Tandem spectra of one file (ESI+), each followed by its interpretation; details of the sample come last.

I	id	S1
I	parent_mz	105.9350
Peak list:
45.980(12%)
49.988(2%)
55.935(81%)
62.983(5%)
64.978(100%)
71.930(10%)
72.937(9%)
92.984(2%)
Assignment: Likely inorganic or metal-containing ion. Estimated probability 0.80.

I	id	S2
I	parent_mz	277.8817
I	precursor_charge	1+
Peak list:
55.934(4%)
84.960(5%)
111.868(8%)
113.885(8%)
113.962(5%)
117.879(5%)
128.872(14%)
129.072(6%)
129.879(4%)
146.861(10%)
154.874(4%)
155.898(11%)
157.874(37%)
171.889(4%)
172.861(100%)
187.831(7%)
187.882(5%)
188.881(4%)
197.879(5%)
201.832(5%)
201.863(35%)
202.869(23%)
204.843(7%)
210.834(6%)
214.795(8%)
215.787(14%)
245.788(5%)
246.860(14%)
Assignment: Likely inorganic or metal-containing ion. Estimated probability 0.80.

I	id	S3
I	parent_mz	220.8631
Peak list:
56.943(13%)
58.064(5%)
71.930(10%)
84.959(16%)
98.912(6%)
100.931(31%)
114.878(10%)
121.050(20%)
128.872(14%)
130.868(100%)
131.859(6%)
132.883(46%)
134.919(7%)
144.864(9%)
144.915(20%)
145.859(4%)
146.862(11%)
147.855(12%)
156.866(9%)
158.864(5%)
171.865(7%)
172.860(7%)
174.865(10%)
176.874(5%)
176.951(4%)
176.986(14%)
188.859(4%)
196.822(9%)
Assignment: Likely inorganic or metal-containing ion. Estimated probability 0.80.

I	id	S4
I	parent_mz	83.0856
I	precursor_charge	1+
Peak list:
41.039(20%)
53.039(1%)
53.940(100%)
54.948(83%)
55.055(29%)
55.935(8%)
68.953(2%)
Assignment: Ion formula probably C6H11+. This spectrum alone may not be enough to confirm it. Some main peaks are unassigned, so the spectrum may be mixed.

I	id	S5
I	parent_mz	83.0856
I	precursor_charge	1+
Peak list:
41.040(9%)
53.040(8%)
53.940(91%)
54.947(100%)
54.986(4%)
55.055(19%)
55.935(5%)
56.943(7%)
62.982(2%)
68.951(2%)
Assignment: Ion formula probably C6H11+. This spectrum alone may not be enough to confirm it. Some main peaks are unassigned, so the spectrum may be mixed.

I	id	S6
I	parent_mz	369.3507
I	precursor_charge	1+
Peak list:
57.070(29%) <C4H9+>
69.071(26%)
81.070(41%) <C6H9+>
83.085(62%) <C6H11+>
85.101(19%) <C6H13+>
95.087(39%)
97.101(19%) <C7H13+>
107.087(14%)
109.101(60%) <C8H13+>
119.086(15%) <C9H11+>
123.116(40%) <C9H15+>
133.099(17%)
135.115(49%)
147.116(100%) <C11H15+>
148.119(15%)
149.132(32%) <C11H17+>
161.133(51%) <C12H17+>
175.147(47%) <C13H19+ loss of C14H26>
189.164(14%) <C14H21+ loss of C13H24>
193.196(21%)
201.866(25%)
215.178(36%)
229.193(15%)
247.237(16%)
259.241(15%) <C19H31+ loss of C8H14>
287.269(16%)
287.285(13%)
369.349(79%) <C27H45+ precursor>
Assignment: [M+H-2H2O]+ of C27H48O2; a weak lead is 5-beta-cholestan-3-beta,6-beta-diol, CC(C)CCCC(C)C1CCC2C3CC(O)C4CC(O)CCC4(C)C3CCC12C or something close to it. Class: Steroids and steroid derivatives. Estimated probability 0.52.

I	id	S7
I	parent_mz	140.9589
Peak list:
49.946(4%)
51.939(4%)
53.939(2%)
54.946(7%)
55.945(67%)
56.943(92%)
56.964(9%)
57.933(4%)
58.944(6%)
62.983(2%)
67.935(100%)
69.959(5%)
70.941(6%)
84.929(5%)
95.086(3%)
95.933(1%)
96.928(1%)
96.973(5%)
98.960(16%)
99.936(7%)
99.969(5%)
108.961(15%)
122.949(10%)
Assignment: Likely inorganic or metal-containing ion. Estimated probability 0.80.

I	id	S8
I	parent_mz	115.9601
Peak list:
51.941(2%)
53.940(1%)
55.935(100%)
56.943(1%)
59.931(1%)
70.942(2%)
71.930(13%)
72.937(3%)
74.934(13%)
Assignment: Likely inorganic or metal-containing ion. Estimated probability 0.80.

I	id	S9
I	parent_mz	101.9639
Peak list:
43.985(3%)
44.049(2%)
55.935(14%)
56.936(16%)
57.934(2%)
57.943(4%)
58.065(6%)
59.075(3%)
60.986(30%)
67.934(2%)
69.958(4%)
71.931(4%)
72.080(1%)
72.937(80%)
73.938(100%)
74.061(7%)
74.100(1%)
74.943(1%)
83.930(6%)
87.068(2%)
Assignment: Likely inorganic or metal-containing ion. Estimated probability 0.80.

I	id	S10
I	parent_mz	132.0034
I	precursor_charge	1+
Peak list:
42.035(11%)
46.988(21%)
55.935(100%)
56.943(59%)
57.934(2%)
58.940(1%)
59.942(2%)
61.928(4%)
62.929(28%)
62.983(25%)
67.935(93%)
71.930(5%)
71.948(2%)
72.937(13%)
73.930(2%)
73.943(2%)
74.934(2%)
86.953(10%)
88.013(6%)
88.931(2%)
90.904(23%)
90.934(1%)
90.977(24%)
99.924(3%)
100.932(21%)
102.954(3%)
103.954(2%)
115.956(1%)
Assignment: Likely inorganic or metal-containing ion. Estimated probability 0.80.

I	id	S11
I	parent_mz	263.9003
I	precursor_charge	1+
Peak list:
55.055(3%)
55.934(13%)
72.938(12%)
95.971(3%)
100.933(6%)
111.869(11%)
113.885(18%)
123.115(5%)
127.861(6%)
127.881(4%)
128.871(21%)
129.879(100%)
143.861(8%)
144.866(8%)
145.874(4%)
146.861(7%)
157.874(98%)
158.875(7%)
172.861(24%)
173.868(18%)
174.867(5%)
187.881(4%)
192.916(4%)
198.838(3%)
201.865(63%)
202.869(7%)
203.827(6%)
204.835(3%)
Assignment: Likely inorganic or metal-containing ion. Estimated probability 0.80.

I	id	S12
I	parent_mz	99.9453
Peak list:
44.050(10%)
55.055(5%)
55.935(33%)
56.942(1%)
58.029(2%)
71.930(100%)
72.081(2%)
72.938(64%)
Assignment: Likely inorganic or metal-containing ion. Estimated probability 0.80.

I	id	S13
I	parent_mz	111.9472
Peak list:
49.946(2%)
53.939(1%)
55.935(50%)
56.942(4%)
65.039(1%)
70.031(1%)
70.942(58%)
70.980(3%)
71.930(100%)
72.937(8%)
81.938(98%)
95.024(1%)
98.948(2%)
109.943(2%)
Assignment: Likely inorganic or metal-containing ion. Estimated probability 0.80.

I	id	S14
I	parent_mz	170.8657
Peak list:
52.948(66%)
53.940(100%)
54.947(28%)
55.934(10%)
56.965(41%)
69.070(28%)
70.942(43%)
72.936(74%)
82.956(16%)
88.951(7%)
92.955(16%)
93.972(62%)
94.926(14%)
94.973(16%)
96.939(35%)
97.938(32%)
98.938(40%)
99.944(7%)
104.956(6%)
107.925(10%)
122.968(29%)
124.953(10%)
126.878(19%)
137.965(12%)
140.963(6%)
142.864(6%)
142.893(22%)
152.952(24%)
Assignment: Likely inorganic or metal-containing ion. Estimated probability 0.65.

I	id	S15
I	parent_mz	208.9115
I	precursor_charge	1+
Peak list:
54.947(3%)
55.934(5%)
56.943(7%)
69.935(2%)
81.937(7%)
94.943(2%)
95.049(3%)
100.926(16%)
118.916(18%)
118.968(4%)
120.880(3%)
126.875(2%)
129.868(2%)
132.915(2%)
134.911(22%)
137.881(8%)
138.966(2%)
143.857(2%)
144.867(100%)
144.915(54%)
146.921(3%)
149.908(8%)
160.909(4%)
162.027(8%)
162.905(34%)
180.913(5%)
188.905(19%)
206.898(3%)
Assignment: Likely inorganic or metal-containing ion. Estimated probability 0.80.

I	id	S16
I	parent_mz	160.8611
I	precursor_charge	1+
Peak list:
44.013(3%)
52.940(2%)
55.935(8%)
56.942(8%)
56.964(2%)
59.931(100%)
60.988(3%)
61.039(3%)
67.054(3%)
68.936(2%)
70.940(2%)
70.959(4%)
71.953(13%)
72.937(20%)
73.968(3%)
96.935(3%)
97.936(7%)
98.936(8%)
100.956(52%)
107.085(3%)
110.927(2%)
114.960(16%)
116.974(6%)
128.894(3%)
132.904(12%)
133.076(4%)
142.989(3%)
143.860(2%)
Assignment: Likely inorganic or metal-containing ion. Estimated probability 0.80.

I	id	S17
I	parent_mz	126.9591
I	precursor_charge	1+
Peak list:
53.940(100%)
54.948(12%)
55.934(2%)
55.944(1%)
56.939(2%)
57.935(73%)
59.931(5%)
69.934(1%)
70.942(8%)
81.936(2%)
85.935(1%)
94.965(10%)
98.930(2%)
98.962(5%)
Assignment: Likely inorganic or metal-containing ion. Estimated probability 0.80.

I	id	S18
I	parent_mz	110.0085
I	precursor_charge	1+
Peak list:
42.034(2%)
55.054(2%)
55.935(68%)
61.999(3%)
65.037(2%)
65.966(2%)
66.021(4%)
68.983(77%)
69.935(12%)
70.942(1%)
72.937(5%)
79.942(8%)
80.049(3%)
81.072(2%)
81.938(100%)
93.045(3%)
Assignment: Likely inorganic or metal-containing ion. Estimated probability 0.80.

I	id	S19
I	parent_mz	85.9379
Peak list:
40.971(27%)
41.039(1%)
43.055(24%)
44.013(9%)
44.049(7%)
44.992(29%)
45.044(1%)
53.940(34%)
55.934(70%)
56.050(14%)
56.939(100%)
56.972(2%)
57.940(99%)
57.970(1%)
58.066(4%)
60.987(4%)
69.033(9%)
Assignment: Unassigned.

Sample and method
Organism: Homo sapiens
Instrument: 6545 Q-TOF LC/MS
Study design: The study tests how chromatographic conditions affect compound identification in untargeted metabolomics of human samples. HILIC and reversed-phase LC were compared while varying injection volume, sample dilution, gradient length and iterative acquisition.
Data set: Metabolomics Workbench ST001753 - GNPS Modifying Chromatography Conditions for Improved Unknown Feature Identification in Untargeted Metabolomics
